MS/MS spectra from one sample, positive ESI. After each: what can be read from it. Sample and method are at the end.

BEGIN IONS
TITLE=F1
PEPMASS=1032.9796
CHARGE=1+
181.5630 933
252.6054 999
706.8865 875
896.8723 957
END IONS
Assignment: Tentative composition C66H128NO6+. What was isolated is the M+2 isotope of that ion. Retention 21.6 min. CE 30.

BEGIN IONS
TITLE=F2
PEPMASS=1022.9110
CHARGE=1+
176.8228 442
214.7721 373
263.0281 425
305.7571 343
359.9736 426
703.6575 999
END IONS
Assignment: Tentative composition C66H120NO6+. Retention 21.6 min. CE 30.

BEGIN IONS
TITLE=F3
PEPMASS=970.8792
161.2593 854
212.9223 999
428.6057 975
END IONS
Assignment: Tentative composition C62H116NO6+. A better scan would help confirm this. Some main peaks are unassigned, so the spectrum may be mixed. Retention 21.6 min. CE 30.

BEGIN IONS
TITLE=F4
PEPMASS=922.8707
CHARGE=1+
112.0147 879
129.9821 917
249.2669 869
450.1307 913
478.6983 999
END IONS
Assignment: Tentative composition C58H114NO6+. What was isolated is the M+2 isotope of that ion. Retention 21.6 min. CE 30.

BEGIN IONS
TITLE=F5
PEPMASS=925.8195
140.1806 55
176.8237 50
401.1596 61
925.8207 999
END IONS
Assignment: Ion formula C58H110NaO6+; adduct and structure open. Another ion of the same compound would help confirm this. Retention 21.6 min. CE 30.

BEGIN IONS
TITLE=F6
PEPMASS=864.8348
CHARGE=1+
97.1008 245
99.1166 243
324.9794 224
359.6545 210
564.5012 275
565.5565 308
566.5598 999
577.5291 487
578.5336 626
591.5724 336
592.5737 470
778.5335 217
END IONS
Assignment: Tentative composition C55H110NO5+. A better scan would help confirm this. Retention 21.6 min. CE 30.

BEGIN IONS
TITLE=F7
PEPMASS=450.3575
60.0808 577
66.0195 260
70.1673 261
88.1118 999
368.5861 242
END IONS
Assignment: Ion formula C27H48NO4+; adduct and structure open. A better scan would help confirm this. The spectrum may be mixed. Retention 21.6 min. CE 30.
Peak formulas, by exact mass: 60.0808 C3H10N+; 88.1118 C5H14N+

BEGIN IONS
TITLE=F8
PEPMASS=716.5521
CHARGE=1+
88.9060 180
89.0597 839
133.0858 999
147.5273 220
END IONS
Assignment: Ion C36H78NO12+, likely [M+NH4]+ of C36H74O12; structure open. Retention 21.6 min. CE 30.
Peak formulas, by exact mass: 89.0597 C4H9O2+; 133.0858 C6H13O3+

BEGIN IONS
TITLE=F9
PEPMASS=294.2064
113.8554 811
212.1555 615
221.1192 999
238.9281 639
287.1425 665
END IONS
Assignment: Tentative composition C17H28NO3+. Some main peaks are unassigned, so the spectrum may be mixed. Retention 21.6 min. CE 30.

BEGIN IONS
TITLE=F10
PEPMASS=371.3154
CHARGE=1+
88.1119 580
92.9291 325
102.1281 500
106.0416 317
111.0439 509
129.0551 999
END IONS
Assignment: Tentative composition C22H43O4+. A better scan would help confirm this. Retention 21.6 min. CE 30.
Peak formulas, by exact mass: 106.0416 C7H6O+•; 111.0439 C6H7O2+; 129.0551 C6H9O3+

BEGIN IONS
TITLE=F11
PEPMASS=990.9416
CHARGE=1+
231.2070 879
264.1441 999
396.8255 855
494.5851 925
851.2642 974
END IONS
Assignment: Tentative composition C63H124NO6+. A better scan would help confirm this. Some main peaks are unassigned, so the spectrum may be mixed. Retention 21.6 min. CE 30.

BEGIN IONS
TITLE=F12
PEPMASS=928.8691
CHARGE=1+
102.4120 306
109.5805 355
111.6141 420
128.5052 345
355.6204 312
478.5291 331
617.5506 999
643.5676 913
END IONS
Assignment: Tentative composition C60H114NO5+. A better scan would help confirm this. Some main peaks are unassigned, so the spectrum may be mixed. Retention 21.7 min. CE 30.

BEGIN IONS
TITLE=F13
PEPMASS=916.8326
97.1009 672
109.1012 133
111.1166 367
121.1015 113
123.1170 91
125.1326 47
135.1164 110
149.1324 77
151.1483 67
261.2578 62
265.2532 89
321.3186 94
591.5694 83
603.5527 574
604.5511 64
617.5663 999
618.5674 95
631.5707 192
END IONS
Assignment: Ion formula C58H110NO6+; adduct and structure open. The spectrum may be mixed. Retention 21.7 min. CE 30.

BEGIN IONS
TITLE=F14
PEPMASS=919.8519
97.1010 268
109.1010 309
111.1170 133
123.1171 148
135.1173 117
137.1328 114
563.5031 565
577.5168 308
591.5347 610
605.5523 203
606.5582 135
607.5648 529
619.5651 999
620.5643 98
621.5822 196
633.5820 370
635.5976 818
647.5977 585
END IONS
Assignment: Tentative composition C58H112NO6+. The spectrum may be mixed. Retention 21.7 min. CE 30.

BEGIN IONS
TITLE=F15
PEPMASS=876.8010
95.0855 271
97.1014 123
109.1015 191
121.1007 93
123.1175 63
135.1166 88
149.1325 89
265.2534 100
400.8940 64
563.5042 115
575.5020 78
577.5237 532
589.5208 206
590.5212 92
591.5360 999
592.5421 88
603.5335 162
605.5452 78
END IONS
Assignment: Ion formula C55H106NO6+; adduct and structure open. The spectrum may be mixed. Retention 21.7 min. CE 30.

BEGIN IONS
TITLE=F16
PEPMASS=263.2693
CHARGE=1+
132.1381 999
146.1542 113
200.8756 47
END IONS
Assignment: Tentative composition C14H35N2O2+. Retention 21.7 min. CE 30.
Peak formulas, by exact mass: 132.1381 C7H18NO+; 146.1542 C8H20NO+

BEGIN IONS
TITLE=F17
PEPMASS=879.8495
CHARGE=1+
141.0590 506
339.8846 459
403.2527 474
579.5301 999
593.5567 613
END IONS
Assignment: Ion formula C55H111N2O5+; adduct and structure open. Another ion of the same compound would help confirm this. Retention 21.7 min. CE 30.

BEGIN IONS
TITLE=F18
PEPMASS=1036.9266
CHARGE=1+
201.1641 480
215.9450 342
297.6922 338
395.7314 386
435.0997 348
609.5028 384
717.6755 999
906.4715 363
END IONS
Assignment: Tentative composition C67H122NO6+. Retention 21.7 min. CE 30.

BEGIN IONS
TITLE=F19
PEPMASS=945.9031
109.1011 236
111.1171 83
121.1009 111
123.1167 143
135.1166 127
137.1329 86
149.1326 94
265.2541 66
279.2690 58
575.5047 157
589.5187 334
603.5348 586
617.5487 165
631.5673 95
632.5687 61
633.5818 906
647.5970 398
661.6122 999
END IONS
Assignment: Tentative composition C61H118NO5+. Retention 21.7 min. CE 30.

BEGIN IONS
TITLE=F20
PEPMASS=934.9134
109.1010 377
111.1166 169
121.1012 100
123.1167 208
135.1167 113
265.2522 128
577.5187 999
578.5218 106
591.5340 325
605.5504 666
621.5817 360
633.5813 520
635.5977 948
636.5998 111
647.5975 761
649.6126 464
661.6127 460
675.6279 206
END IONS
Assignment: By mass alone: 135.1167 C10H15+, 123.1167 C9H15+, 121.1012 C9H13+, 111.1166 C8H15+, 109.1010 C8H13+. No formula scored well. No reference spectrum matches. The spectrum may be mixed. Retention 21.7 min. CE 30.

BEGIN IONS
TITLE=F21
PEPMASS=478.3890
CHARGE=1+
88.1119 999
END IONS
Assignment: Ion formula C29H52NO4+; adduct and structure open. A better scan would help confirm this. Retention 21.7 min. CE 30.
Peak formulas, by exact mass: 88.1119 C5H14N+

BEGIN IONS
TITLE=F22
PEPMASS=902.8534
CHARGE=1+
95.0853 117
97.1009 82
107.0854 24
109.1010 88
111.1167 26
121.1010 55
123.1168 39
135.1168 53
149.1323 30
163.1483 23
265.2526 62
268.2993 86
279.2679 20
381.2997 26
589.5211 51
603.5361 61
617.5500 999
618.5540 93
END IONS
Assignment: Tentative composition C58H112NO5+. Retention 21.7 min. CE 30.
Peak formulas, by exact mass: 95.0853 C7H11+; 97.1009 C7H13+; 109.1010 C8H13+; 121.1010 C9H13+; 135.1168 C10H15+; 265.2526 C18H33O+; 268.2993 C18H38N+; 617.5500 C40H73O4+

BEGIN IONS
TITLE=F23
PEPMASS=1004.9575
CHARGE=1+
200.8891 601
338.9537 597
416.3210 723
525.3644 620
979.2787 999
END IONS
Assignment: Tentative composition C64H126NO6+. A better scan would help confirm this. Some main peaks are unassigned, so the spectrum may be mixed. Retention 21.7 min. CE 30.

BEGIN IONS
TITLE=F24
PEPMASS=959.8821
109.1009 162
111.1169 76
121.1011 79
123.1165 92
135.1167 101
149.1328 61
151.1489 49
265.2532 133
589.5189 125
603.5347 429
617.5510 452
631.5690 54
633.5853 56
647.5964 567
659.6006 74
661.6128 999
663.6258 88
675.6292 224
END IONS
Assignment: Tentative composition C61H116NO6+. Retention 21.7 min. CE 30.

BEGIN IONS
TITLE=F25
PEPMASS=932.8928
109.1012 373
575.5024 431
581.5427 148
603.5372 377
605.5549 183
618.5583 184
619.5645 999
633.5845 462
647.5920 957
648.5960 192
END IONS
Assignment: Tentative composition C60H116NO5+. What was isolated is the M+2 isotope of that ion. The spectrum may be mixed. Retention 21.7 min. CE 30.

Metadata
Species: Caenorhabditis elegans
Instrument: Thermo Orbitrap ID-X Tribrid
Sample: medium: NGM plates with OP50, 51 mM NaCl; time: day 1 adult; genotype: osm-8(dr170) ptr-23(dr180) double mutant; method: positive mode lipidomics, C18; material: whole worms (day 1 adults); chromatography: Reversed phase; Thermo Accucore Vanquish C18+ UHPLC (100 x 2.1mm, 1.5um)
Project: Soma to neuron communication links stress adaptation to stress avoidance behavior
